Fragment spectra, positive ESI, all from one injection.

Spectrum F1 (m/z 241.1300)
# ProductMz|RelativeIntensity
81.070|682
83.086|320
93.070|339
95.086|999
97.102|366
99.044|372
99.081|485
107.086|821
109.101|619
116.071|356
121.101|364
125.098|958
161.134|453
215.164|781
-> By mass alone: 121.101 C9H13+, 116.071 C5H10NO2+, 109.101 C8H13+, 107.086 C8H11+, 99.081 C6H11O+, 97.102 C7H13+, 95.086 C7H11+, 93.070 C7H9+, 83.086 C6H11+, 81.070 C6H9+. Formula: undetermined. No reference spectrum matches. RT = 251 s

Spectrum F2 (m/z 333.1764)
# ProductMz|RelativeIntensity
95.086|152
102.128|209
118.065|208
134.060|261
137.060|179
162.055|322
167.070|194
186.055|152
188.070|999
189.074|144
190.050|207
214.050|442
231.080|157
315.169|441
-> By mass alone: 118.065 C8H8N+, 102.128 C6H16N+, 95.086 C7H11+. Formula: undetermined. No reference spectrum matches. RT = 252 s

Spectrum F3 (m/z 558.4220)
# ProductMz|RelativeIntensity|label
97.065|32|
99.081|55|C6H11O+
101.096|39|
107.086|32|
115.076|115|C6H11O2+
117.091|999|C6H13O2+
118.094|70|
125.096|35|
175.133|412|C9H19O3+
176.136|44|
233.174|145|C12H25O4+
291.216|35|
447.347|54|
541.394|31|
-> Tentatively PPG (9), CC(O)COC(C)COC(C)COC(C)COC(C)COC(C)COC(C)COC(C)COC(C)CO (C27H56O10, [M+NH4]+). Class: Organooxygen compounds. Estimated probability 0.65. RT = 252 s.
Candidates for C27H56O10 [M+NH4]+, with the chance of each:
- 0.65 PPG (9), CC(O)COC(C)COC(C)COC(C)COC(C)COC(C)COC(C)COC(C)COC(C)CO
- 0.35 something else

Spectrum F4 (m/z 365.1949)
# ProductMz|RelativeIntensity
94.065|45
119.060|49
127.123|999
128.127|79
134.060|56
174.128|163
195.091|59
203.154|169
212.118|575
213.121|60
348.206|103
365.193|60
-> By mass alone: 174.128 C12H16N+, 127.123 C7H15N2+. Formula: undetermined. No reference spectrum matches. RT = 253 s

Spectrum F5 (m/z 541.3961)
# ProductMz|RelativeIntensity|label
81.070|126|C6H9+
97.065|246|C6H9O+
97.102|151|C7H13+
107.086|165|C8H11+
115.076|169|C6H11O2+
117.091|999|C6H13O2+
125.096|321|C8H13O+
139.075|137|C8H11O2+
175.133|286|C9H19O3+
225.188|328|
268.108|133|
337.215|529|
338.219|195|
387.238|257|
-> Best ion formula, uncertain: C27H57O10+. A better scan would help confirm this. Estimated probability 0.65. RT = 253 s

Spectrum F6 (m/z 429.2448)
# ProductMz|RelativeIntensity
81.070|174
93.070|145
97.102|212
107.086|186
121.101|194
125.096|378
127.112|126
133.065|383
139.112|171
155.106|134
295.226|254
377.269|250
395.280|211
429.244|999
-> By mass alone: 127.112 C8H15O+, 125.096 C8H13O+, 121.101 C9H13+, 107.086 C8H11+, 97.102 C7H13+, 93.070 C7H9+, 81.070 C6H9+. Tentative formulas, best first: C26H37O3S+ (84% of fragment height). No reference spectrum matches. RT = 253 s

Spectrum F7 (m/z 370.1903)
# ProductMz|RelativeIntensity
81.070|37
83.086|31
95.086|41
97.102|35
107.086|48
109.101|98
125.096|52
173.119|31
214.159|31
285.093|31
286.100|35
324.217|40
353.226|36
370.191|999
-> By mass alone: 125.096 C8H13O+, 109.101 C8H13+, 107.086 C8H11+, 97.102 C7H13+, 95.086 C7H11+, 83.086 C6H11+, 81.070 C6H9+. Tentative formulas, best first: C24H24N3O+ (67% of fragment height). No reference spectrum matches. RT = 254 s

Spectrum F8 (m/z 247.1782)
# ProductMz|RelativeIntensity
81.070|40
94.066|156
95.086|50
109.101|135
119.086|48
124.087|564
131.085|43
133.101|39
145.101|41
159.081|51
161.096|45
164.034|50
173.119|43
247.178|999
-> Ion formula C13H24N2NaO+; adduct and structure open. This ion alone may not settle the call. RT = 254 s

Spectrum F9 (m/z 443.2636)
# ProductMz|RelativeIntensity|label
95.086|89|C7H11+
107.086|100|C8H11+
125.096|111|C8H13O+
163.075|83|C10H11O2+
163.111|91|C11H15O+
203.107|361|C13H15O2+
217.147|112|
225.196|140|
227.127|122|C12H19O4+
301.143|161|
351.196|151|
369.205|113|
371.221|216|C23H31O4+ (H8O4 lost)
443.261|999|C23H39O8+ (precursor)
-> Best ion formula, uncertain: C23H39O8+. Estimated probability 0.77. RT = 255 s

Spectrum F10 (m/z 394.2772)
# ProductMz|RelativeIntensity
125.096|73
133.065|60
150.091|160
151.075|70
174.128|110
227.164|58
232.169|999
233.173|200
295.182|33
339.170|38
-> By mass alone: 174.128 C12H16N+, 150.091 C9H12NO+, 125.096 C8H13O+. Formula: undetermined. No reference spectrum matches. RT = 255 s

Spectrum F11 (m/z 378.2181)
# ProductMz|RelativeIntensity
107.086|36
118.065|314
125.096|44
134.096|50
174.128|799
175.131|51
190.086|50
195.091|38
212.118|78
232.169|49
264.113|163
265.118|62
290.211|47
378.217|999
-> By mass alone: 174.128 C12H16N+, 134.096 C9H12N+, 125.096 C8H13O+, 118.065 C8H8N+. Tentative formulas, best first: C23H28N3O2+ (95% of fragment height). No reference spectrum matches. RT = 255 s

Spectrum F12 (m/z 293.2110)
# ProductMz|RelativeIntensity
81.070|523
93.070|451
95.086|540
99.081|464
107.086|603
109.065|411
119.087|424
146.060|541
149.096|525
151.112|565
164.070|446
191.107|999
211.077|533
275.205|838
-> By mass alone: 151.112 C10H15O+, 149.096 C10H13O+, 109.065 C7H9O+, 107.086 C8H11+, 99.081 C6H11O+, 95.086 C7H11+, 93.070 C7H9+, 81.070 C6H9+. Formula: undetermined. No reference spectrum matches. RT = 255 s

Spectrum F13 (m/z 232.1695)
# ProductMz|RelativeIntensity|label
83.086|58|C6H11+ (C9H11NO lost)
98.097|53|C6H12N+ (C9H10O lost)
105.070|81|C8H9+ (C7H13NO lost)
133.065|277|C9H9O+ (C6H13N lost)
134.068|26|
135.081|23|C9H11O+ (C6H11N lost)
150.091|454|C9H12NO+ (C6H10 lost)
151.075|268|
151.094|52|
152.079|26|
175.112|18|C12H15O+ (C3H7N lost)
190.123|46|C12H16NO+ (C3H6 lost)
214.159|21|C15H20N+ (H2O lost)
232.169|999|C15H22NO+ (precursor)
-> Likely formula C15H21NO ([M+H]+, ion C15H22NO+). Estimated probability 0.80. RT = 256 s

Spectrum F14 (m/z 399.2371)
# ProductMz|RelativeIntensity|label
81.070|191|C6H9+
83.086|238|C6H11+
85.102|168|C6H13+
95.086|205|C7H11+
97.102|496|C7H13+
102.128|268|
107.086|255|C8H11+
109.101|815|C8H13+
125.096|663|C8H13O+
173.118|184|C9H17O3+
189.112|455|C9H17O4+
227.127|300|C12H19O4+ (C9H16O3 lost)
299.175|213|
399.237|999|C21H35O7+ (precursor)
-> Likely formula C21H34O7 ([M+H]+, ion C21H35O7+). Estimated probability 0.71. RT = 256 s

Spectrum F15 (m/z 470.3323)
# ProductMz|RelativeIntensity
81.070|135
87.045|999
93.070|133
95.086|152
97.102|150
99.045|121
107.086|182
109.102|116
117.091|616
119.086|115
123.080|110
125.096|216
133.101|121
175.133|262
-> By mass alone: 133.101 C10H13+, 125.096 C8H13O+, 123.080 C8H11O+, 119.086 C9H11+, 117.091 C6H13O2+, 109.102 C8H13+, 107.086 C8H11+, 99.045 C5H7O2+, 97.102 C7H13+, 95.086 C7H11+, 93.070 C7H9+, 87.045 C4H7O2+, 81.070 C6H9+. Tentative formulas, best first: C22H48NO9+ (100% of fragment height). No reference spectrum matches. RT = 256 s

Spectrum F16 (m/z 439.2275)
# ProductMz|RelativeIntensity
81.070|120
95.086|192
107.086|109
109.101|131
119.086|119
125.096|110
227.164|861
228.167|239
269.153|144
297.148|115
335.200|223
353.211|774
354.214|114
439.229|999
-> By mass alone: 125.096 C8H13O+, 119.086 C9H11+, 109.101 C8H13+, 107.086 C8H11+, 95.086 C7H11+, 81.070 C6H9+. Formula: undetermined. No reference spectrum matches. RT = 257 s

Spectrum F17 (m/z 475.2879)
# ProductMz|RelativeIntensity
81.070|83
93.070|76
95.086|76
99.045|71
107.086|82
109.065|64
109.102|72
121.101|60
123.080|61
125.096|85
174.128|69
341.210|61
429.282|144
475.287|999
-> Precursor loses CH2O2 to 429.282. By mass alone: 174.128 C12H16N+, 125.096 C8H13O+, 123.080 C8H11O+, 121.101 C9H13+, 109.102 C8H13+, 109.065 C7H9O+, 107.086 C8H11+, 99.045 C5H7O2+, 95.086 C7H11+, 93.070 C7H9+, 81.070 C6H9+. Tentative formulas, best first: C28H43O4S+ (95% of fragment height). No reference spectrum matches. RT = 257 s

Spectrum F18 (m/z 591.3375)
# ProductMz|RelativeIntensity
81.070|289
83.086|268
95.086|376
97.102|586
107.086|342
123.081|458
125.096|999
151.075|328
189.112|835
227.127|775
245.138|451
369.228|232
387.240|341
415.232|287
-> Tentative formulas, best first: C29H51O12+ (95% of fragment height). If right, neutral C29H50O12, [M+H]+. If C29H51O12+: peaks explained: 415.232 C21H35O8+, 369.228 C20H33O6+, 245.138 C12H21O5+, 227.127 C12H19O4+, 189.112 C9H17O4+, 151.075 C9H11O2+, 125.096 C8H13O+, 123.081 C8H11O+, 107.086 C8H11+, 97.102 C7H13+, 95.086 C7H11+, 83.086 C6H11+, 81.070 C6H9+. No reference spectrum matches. RT = 257 s

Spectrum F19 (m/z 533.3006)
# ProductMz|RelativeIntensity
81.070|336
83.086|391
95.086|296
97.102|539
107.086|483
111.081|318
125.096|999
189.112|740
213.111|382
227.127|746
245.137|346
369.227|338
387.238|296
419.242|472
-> By mass alone: 125.096 C8H13O+, 111.081 C7H11O+, 107.086 C8H11+, 97.102 C7H13+, 95.086 C7H11+, 83.086 C6H11+, 81.070 C6H9+. Tentative formulas, best first: C23H51O9P2+ (100% of fragment height). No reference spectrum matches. RT = 258 s

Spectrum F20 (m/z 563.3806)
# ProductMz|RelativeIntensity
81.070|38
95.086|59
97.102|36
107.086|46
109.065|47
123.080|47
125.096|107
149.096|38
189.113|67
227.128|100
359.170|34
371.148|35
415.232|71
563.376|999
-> By mass alone: 149.096 C10H13O+, 125.096 C8H13O+, 123.080 C8H11O+, 109.065 C7H9O+, 107.086 C8H11+, 97.102 C7H13+, 95.086 C7H11+, 81.070 C6H9+. Formula: undetermined. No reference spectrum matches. RT = 259 s

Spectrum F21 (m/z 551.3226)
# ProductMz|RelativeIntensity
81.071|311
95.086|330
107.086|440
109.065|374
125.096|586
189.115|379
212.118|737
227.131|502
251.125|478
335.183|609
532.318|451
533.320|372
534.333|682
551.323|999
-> By mass alone: 125.096 C8H13O+, 109.065 C7H9O+, 107.086 C8H11+, 95.086 C7H11+, 81.071 C6H9+. Formula: undetermined. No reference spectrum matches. RT = 259 s

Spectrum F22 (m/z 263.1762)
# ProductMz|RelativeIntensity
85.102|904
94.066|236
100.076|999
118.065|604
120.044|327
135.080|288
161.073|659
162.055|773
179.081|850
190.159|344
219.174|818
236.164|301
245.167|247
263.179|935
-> Precursor loses H2O to 245.167. Tentative formulas, best first: C15H23N2O2+ (86% of fragment height). If C15H23N2O2+: assigned ions: 236.164 C14H22NO2+, 190.159 C13H20N+, 179.081 C9H11N2O2+, 162.055 C9H8NO2+, 135.080 C9H11O+, 120.044 C7H6NO+, 118.065 C8H8N+, 100.076 C5H10NO+, 94.066 C6H8N+, 85.102 C6H13+. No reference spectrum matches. RT = 259 s

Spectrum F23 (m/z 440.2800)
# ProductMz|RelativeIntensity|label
88.076|107|C4H10NO+
121.101|53|C9H13+
133.101|31|
147.117|57|C11H15+
175.112|72|C12H15O+
269.153|199|C18H21O2+ (C9H17NO2 lost)
270.157|46|
297.148|109|C19H21O3+ (C8H17NO lost)
353.211|999|C23H29O3+ (C4H9NO lost)
354.214|323|
-> Best ion formula, uncertain: C27H38NO4+. Estimated probability 0.51. RT = 260 s

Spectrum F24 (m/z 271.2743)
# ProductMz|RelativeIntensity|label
183.174|32|
189.066|40|
240.232|999|C15H30NO+ (CH5N lost)
241.235|205|
254.247|134|C16H32NO+ (NH3 lost)
255.251|30|
271.274|353|C16H35N2O+ (precursor)
-> Tentatively N-[3-(methylamino)propyl]dodecanamide, CCCCCCCCCCCC(=O)NCCCNC or a related isomer (C16H34N2O, [M+H]+). Estimated probability 0.65. RT = 260 s.
Candidates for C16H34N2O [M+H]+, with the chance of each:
- 0.65 N-[3-(methylamino)propyl]dodecanamide, CCCCCCCCCCCC(=O)NCCCNC
- 0.35 something else

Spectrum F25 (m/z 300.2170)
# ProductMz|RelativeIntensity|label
86.061|189|C4H8NO+
88.076|679|C4H10NO+
102.128|114|C6H16N+ (C10H14O4 lost)
121.101|106|C9H13+ (C7H17NO4 lost)
139.112|46|C9H15O+ (C7H15NO3 lost)
172.076|999|
173.079|83|
200.070|611|
201.074|49|
226.180|83|C13H24NO2+ (C3H6O2 lost)
253.143|97|
254.175|859|C14H24NO3+ (C2H6O lost)
255.178|161|
300.217|216|C16H30NO4+ (precursor)
-> Likely formula C16H29NO4 ([M+H]+, ion C16H30NO4+). Estimated probability 0.81. RT = 260 s.
Candidates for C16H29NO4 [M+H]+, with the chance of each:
- 0.14 ethyl 10-morpholin-4-yl-10-oxodecanoate, CCOC(=O)CCCCCCCCC(=O)N1CCOCC1
- 0.03 ethyl 2-(4-morpholin-4-yl-2-propan-2-yloxan-4-yl)acetate, CCOC(=O)CC1(N2CCOCC2)CCOC(C(C)C)C1
- 0.83 something else

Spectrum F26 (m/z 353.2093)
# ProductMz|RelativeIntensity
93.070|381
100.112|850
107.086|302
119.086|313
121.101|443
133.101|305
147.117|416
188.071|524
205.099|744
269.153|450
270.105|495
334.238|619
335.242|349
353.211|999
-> By mass alone: 147.117 C11H15+, 133.101 C10H13+, 121.101 C9H13+, 119.086 C9H11+, 107.086 C8H11+, 100.112 C6H14N+, 93.070 C7H9+. Formula: undetermined. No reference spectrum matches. RT = 261 s

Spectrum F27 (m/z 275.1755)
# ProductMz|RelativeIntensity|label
85.102|96|C6H13+ (C10H10N2O2 lost)
94.066|269|C6H8N+ (C10H15NO2 lost)
98.024|654|C4H4NO2+ (C12H19N lost)
99.027|32|
132.044|50|C8H6NO+ (C8H17NO lost)
145.076|45|C9H9N2+ (C7H14O2 lost)
146.060|663|C9H8NO+ (C7H15NO lost)
147.064|73|
174.055|999|C10H8NO2+ (C6H15N lost)
175.059|125|
182.117|103|C10H16NO2+ (C6H7N lost)
191.081|274|C10H11N2O2+ (C6H12 lost)
192.085|43|
275.175|624|C16H23N2O2+ (precursor)
-> Likely formula C16H22N2O2 ([M+H]+, ion C16H23N2O2+). Estimated probability 0.75. RT = 261 s

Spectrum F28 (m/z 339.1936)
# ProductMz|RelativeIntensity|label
81.071|108|C6H9+
95.086|103|C7H11+
107.086|92|C8H11+
121.101|88|C9H13+
146.060|97|
160.078|92|
174.055|218|
176.071|309|
188.070|101|
204.066|126|
212.118|117|
283.133|99|
322.273|213|
339.195|999|C20H28NaO3+ (precursor)
-> Best ion formula, uncertain: C20H28NaO3+. This ion alone may not settle the call. Estimated probability 0.63. RT = 261 s

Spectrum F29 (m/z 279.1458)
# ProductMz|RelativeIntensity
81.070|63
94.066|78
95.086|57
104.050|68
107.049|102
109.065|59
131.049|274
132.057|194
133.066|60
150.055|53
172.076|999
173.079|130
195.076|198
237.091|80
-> By mass alone: 109.065 C7H9O+, 107.049 C7H7O+, 104.050 C7H6N+, 95.086 C7H11+, 94.066 C6H8N+, 81.070 C6H9+. Formula: undetermined. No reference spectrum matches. RT = 262 s

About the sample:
Source given for the study: Bike
Mass spectrometer: Q Exactive
Preparation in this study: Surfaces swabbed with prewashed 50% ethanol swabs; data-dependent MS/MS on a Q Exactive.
Study design: The design has no defined comparison groups, and sample sites are only known from plate positions.
Sample metadata: extract: 50% ethanol swab; setting: bike and helmet surfaces; material: swab of bike, helmet or lock surface
Dataset: Wide MS Course Human Habitat Group 1
